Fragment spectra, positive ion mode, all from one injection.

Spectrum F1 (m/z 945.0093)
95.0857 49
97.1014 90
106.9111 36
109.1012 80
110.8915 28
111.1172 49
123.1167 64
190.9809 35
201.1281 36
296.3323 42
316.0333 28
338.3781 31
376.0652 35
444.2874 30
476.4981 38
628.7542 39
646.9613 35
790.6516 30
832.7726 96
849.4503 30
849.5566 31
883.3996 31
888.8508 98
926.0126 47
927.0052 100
Best ion formula, uncertain: C64H130NO2+. tR 74.1 min.

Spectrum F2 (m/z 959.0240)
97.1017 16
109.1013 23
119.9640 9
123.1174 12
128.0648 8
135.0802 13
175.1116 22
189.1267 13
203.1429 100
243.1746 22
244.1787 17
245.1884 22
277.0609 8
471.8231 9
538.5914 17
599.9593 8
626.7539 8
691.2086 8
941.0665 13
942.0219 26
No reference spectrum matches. No confident formula. Fragments with one fitting formula: 123.1174 C9H15+, 109.1013 C8H13+, 97.1017 C7H13+. tR 74.3 min.

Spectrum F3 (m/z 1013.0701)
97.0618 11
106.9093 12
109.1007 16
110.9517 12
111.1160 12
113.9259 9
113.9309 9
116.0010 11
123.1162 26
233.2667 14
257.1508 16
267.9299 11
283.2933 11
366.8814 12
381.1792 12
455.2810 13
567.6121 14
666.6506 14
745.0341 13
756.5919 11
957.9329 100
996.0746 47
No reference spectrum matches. No confident formula. Fragments with one fitting formula: 123.1162 C9H15+, 111.1160 C8H15+, 109.1007 C8H13+. tR 74.4 min.

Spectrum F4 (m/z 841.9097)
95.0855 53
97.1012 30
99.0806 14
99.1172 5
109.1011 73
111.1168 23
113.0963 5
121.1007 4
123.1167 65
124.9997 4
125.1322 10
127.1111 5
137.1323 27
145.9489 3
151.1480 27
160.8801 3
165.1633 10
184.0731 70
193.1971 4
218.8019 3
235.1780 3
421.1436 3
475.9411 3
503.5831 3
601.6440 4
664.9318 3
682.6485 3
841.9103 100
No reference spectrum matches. No confident formula. Fragments with one fitting formula: 165.1633 C12H21+, 151.1480 C11H19+, 137.1323 C10H17+, 125.1322 C9H17+, 123.1167 C9H15+, 121.1007 C9H13+, 111.1168 C8H15+, 109.1011 C8H13+, 99.1172 C7H15+, 97.1012 C7H13+, 95.0855 C7H11+. tR 74.4 min.

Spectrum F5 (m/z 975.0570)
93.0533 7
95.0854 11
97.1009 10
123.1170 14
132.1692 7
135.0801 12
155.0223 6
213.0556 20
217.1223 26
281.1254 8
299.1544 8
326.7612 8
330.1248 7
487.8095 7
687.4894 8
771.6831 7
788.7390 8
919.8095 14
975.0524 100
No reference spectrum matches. No confident formula. Fragments with one fitting formula: 123.1170 C9H15+, 97.1009 C7H13+, 95.0854 C7H11+. tR 74.2 min.

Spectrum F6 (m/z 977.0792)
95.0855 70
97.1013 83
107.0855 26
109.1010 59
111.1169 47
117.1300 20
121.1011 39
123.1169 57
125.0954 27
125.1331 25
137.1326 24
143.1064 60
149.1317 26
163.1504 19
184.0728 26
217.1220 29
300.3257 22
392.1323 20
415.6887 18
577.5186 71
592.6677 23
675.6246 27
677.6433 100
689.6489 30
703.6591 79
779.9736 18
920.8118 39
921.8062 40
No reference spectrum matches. No confident formula. Fragments with one fitting formula: 137.1326 C10H17+, 125.1331 C9H17+, 123.1169 C9H15+, 121.1011 C9H13+, 111.1169 C8H15+, 109.1010 C8H13+, 107.0855 C8H11+, 97.1013 C7H13+, 95.0855 C7H11+. tR 74.2 min.

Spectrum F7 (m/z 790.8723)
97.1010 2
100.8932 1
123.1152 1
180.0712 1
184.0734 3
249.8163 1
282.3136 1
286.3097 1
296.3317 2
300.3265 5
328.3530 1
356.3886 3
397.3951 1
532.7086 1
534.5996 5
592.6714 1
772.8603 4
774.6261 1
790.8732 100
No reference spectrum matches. No confident formula. Mass differences fit H2O to 772.8603. Fragments with one fitting formula: 97.1010 C7H13+. tR 74.1 min.

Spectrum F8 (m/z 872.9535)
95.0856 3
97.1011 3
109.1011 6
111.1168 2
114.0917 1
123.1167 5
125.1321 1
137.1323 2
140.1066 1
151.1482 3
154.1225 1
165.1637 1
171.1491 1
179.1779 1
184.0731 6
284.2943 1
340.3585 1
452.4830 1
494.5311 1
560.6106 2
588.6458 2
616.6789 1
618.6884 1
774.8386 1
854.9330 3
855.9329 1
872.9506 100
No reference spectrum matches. No confident formula. Fragments with one fitting formula: 165.1637 C12H21+, 151.1482 C11H19+, 137.1323 C10H17+, 125.1321 C9H17+, 123.1167 C9H15+, 111.1168 C8H15+, 109.1011 C8H13+, 97.1011 C7H13+, 95.0856 C7H11+. tR 74.3 min.

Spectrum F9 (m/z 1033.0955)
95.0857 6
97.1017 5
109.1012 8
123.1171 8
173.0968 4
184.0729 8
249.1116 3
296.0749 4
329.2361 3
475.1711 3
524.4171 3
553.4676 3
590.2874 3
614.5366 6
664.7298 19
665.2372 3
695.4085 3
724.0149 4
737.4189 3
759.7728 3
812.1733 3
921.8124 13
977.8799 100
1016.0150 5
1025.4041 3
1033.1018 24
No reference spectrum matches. No confident formula. Fragments with one fitting formula: 123.1171 C9H15+, 109.1012 C8H13+, 97.1017 C7H13+, 95.0857 C7H11+. tR 74.4 min.

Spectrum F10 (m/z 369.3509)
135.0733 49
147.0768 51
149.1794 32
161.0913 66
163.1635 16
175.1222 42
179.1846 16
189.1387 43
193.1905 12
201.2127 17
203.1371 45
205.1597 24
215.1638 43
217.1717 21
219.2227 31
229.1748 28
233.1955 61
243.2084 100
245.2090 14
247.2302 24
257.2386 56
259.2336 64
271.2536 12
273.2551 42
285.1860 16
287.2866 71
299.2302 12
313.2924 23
Best ion formula, uncertain: C27H45+. Much of the strong signal is not assigned to this ion. tR 74.2 min.

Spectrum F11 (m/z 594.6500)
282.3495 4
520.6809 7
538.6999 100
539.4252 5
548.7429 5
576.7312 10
Best ion formula, uncertain: C40H84NO+. This scan alone may not settle the call. tR 74.4 min.

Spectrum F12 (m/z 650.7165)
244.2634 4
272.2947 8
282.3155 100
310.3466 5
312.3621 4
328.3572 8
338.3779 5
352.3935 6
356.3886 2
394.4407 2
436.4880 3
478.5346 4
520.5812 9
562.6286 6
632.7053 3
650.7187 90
Ion C44H92NO+, likely [M+H]+ of C44H91NO; structure open. tR 74.3 min.
Peak formulas, by exact mass: m/z 244.2634 C15H34NO+; m/z 272.2947 C17H38NO+; m/z 282.3155 C19H40N+; m/z 310.3466 C21H44N+; m/z 312.3621 C21H46N+; m/z 328.3572 C21H46NO+; m/z 338.3779 C23H48N+; m/z 352.3935 C24H50N+; m/z 478.5346 C33H68N+; m/z 520.5812 C36H74N+; m/z 562.6286 C39H80N+; m/z 650.7187 C44H92NO+ (precursor)

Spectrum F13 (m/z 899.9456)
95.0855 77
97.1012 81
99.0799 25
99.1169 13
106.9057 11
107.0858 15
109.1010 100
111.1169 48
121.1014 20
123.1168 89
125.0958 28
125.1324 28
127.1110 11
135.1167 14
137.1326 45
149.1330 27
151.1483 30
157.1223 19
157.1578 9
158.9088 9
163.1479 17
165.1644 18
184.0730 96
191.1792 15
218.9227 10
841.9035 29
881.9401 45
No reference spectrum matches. No confident formula. Mass differences fit H2O to 881.9401. Fragments with one fitting formula: 165.1644 C12H21+, 163.1479 C12H19+, 151.1483 C11H19+, 149.1330 C11H17+, 137.1326 C10H17+, 135.1167 C10H15+, 125.1324 C9H17+, 123.1168 C9H15+, 121.1014 C9H13+, 111.1169 C8H15+, 109.1010 C8H13+, 107.0858 C8H11+, 99.1169 C7H15+, 97.1012 C7H13+, 95.0855 C7H11+. tR 74.1 min.

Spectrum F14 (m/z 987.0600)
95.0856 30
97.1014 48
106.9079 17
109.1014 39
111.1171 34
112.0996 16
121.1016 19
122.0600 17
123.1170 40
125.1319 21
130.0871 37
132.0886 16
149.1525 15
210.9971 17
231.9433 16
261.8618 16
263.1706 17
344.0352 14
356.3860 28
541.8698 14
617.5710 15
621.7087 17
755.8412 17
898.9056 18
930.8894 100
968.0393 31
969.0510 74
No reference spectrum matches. No confident formula. Mass differences fit H2O to 969.0510. Fragments with one fitting formula: 130.0871 C6H12NO2+, 125.1319 C9H17+, 123.1170 C9H15+, 121.1016 C9H13+, 111.1171 C8H15+, 109.1014 C8H13+, 97.1014 C7H13+, 95.0856 C7H11+. tR 74.5 min.

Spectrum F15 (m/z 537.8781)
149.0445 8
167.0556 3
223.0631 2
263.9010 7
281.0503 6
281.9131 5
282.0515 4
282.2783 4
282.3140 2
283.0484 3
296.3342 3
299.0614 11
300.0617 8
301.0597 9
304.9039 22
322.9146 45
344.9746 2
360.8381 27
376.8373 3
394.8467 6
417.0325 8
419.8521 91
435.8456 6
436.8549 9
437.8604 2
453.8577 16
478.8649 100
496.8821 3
Likely inorganic or metal-containing ion. tR 74.3 min.

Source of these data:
Organism or sample type: Homo sapiens
Mass spectrometer: LTQ Orbitrap Velos
Study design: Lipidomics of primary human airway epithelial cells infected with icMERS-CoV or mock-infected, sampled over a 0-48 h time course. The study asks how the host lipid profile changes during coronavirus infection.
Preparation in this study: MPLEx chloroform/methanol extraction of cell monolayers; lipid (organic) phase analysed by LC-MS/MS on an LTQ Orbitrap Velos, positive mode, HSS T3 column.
Sample metadata: time: 0 h; material: primary human airway epithelial cells; treatment: mock infection; method: lipidomics LC-MS/MS positive mode, HSS T3 column, LTQ Orbitrap Velos
Data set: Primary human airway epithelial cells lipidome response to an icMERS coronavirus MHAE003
